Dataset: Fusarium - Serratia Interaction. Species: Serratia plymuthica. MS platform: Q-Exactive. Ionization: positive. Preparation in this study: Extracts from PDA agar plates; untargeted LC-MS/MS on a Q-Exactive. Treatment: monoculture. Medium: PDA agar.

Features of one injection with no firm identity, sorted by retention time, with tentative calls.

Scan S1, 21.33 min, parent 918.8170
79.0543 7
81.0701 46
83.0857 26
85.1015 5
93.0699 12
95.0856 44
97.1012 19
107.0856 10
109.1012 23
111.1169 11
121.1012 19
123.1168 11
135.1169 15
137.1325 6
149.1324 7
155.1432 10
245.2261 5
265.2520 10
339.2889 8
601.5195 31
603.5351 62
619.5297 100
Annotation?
Fragment formulas: 619.5297 C39H71O5+, 603.5351 C39H71O4+, 601.5195 C39H69O4+, 95.0856 C7H11+, 83.0857 C6H11+, 81.0701 C6H9+. Ion formula probably C57H108NO7+. Estimated probability 0.80.

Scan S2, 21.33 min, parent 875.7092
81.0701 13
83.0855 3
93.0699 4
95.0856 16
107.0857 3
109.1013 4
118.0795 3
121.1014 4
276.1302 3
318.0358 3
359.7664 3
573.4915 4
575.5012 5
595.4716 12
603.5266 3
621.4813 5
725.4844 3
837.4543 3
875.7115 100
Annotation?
Fragment formulas: 121.1014 C9H13+, 109.1013 C8H13+, 95.0856 C7H11+, 93.0699 C7H9+, 83.0855 C6H11+, 81.0701 C6H9+. Ion formula probably C55H96NaO6+.

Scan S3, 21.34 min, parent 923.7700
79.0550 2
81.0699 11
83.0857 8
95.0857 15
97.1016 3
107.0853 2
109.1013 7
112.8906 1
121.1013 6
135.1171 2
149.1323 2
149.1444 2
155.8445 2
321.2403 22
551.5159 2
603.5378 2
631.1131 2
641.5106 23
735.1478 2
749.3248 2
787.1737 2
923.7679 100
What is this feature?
Main product ions: 641.5106 C39H70NaO5+, 321.2403 C18H34NaO3+, 95.0857 C7H11+, 81.0699 C6H9+. Ion formula probably C57H104NaO7+.

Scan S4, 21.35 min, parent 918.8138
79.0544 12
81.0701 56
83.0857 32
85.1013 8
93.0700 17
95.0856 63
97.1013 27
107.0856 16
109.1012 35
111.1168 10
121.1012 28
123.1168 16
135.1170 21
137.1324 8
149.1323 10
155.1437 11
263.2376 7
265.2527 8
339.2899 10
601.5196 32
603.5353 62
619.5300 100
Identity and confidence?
Main product ions: 619.5300 C39H71O5+, 603.5353 C39H71O4+, 601.5196 C39H69O4+, 109.1012 C8H13+, 95.0856 C7H11+, 81.0701 C6H9+. Ion formula probably C57H108NO7+. Estimated probability 0.80.

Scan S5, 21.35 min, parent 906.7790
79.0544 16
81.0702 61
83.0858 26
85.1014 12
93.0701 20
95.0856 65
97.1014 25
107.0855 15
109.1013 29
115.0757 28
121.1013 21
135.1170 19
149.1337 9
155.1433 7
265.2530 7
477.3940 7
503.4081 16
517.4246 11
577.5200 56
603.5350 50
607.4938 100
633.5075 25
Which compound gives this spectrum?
Fragments: 607.4938 C37H67O6+, 577.5200 C37H69O4+, 95.0856 C7H11+, 81.0702 C6H9+. Ion formula probably C55H104NO8+.

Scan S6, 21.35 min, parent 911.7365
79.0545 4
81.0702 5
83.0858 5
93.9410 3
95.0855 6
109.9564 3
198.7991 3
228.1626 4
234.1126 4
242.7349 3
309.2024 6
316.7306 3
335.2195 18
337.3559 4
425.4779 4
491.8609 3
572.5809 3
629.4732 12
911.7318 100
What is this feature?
Ion formula probably C55H100NaO8+.

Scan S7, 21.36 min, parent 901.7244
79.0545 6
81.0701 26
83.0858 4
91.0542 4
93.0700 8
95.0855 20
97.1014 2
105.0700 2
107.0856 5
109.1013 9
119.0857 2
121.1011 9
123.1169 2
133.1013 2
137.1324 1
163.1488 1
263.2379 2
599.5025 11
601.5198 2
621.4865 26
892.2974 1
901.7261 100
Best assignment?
Fragments: 109.1013 C8H13+, 95.0855 C7H11+, 81.0701 C6H9+. Ion formula probably C57H98NaO6+.

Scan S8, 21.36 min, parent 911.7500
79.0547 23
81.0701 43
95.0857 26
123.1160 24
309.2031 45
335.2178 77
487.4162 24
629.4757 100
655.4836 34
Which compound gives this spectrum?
By mass alone: 95.0857 C7H11+, 81.0701 C6H9+, 79.0547 C6H7+.

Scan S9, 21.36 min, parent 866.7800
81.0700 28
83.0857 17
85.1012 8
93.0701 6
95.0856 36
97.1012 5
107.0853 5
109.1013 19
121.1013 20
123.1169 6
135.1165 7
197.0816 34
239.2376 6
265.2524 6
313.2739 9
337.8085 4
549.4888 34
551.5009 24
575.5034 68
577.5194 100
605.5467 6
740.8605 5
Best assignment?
Main product ions: 577.5194 C37H69O4+, 549.4888 C35H65O4+, 197.0816 C10H13O4+, 121.1013 C9H13+, 95.0856 C7H11+, 81.0700 C6H9+. Ion formula probably C53H104NO7+.

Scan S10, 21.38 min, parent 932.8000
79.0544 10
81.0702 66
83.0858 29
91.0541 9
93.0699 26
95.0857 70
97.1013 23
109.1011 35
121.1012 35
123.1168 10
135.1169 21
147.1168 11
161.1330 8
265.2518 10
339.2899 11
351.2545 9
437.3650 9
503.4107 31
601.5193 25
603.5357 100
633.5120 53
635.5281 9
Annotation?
By mass alone: 109.1011 C8H13+, 95.0857 C7H11+, 81.0702 C6H9+.

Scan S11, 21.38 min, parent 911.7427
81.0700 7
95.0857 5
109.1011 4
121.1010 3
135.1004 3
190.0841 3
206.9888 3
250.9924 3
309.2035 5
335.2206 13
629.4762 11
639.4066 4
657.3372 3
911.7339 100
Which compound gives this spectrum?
By mass alone: 109.1011 C8H13+, 95.0857 C7H11+, 81.0700 C6H9+.

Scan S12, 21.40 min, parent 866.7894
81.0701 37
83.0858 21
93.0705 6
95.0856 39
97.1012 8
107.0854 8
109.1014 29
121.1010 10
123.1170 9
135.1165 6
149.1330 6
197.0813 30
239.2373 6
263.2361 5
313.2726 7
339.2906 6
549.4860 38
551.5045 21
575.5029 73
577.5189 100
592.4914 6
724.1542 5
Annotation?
By mass alone: 109.1014 C8H13+, 95.0856 C7H11+, 81.0701 C6H9+.

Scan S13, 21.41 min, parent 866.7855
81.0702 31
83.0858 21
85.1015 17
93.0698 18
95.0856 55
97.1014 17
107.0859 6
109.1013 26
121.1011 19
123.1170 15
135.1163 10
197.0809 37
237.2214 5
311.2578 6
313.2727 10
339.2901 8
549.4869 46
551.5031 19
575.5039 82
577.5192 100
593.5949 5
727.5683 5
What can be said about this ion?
Ion formula probably C53H104NO7+.

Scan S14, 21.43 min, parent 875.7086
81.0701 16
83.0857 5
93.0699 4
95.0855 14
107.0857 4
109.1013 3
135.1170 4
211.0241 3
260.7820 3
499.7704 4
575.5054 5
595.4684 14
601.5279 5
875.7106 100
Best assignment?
C55H96NaO6+; most likely C55H96O6 as [M+Na]+. No structure assigned. Class: Glycerolipids. This scan alone may not settle the call. Estimated probability 0.90.

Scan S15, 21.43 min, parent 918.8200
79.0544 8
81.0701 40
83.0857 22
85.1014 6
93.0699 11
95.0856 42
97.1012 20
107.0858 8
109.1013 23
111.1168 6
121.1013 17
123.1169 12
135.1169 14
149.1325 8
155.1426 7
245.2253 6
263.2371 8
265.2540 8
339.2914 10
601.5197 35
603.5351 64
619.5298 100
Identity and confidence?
By mass alone: 109.1013 C8H13+, 95.0856 C7H11+, 81.0701 C6H9+.

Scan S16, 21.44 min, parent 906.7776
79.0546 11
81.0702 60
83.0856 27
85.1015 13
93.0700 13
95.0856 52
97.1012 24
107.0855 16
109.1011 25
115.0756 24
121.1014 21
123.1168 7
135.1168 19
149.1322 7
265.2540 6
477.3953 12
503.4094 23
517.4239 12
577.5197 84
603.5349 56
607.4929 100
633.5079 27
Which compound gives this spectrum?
Fragment formulas: 607.4929 C37H67O6+, 603.5349 C39H71O4+, 577.5197 C37H69O4+, 81.0702 C6H9+. Ion formula probably C55H104NO8+.

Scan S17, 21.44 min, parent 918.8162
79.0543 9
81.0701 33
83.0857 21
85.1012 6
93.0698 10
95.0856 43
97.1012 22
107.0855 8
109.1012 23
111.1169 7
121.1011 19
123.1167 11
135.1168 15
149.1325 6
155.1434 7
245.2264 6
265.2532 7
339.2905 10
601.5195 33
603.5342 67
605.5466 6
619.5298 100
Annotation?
Fragments: 619.5298 C39H71O5+, 603.5342 C39H71O4+. Ion formula probably C57H108NO7+.

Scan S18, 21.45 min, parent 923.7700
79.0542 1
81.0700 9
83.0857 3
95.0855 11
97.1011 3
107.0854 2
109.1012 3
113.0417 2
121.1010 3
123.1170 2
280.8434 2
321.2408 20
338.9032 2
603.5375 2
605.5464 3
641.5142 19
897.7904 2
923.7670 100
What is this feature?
Peaks explained: 321.2408 C18H34NaO3+, 95.0855 C7H11+. Ion formula probably C57H104NaO7+.

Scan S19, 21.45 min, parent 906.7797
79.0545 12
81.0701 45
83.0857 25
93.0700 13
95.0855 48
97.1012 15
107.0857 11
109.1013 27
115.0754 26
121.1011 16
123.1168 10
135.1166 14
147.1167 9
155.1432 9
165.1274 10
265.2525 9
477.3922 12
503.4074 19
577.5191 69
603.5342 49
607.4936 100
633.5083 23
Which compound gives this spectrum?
Fragments: 607.4936 C37H67O6+, 577.5191 C37H69O4+. Ion formula probably C55H104NO8+.

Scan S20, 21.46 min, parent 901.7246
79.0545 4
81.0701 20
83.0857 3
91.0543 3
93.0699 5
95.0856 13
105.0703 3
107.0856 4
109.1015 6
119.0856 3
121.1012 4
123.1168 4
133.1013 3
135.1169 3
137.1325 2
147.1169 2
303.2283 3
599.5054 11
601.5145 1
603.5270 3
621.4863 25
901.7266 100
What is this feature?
Fragment formulas: 95.0856 C7H11+, 81.0701 C6H9+. Ion formula probably C57H98NaO6+.

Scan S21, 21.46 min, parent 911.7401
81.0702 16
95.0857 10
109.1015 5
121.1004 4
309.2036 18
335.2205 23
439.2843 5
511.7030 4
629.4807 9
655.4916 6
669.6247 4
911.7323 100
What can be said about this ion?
By mass alone: 109.1015 C8H13+, 95.0857 C7H11+, 81.0702 C6H9+.

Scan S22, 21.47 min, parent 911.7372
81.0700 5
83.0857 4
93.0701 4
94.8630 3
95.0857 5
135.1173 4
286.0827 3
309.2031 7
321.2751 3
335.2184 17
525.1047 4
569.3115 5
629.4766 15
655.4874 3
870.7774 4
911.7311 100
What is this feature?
By mass alone: 95.0857 C7H11+, 83.0857 C6H11+, 81.0700 C6H9+.
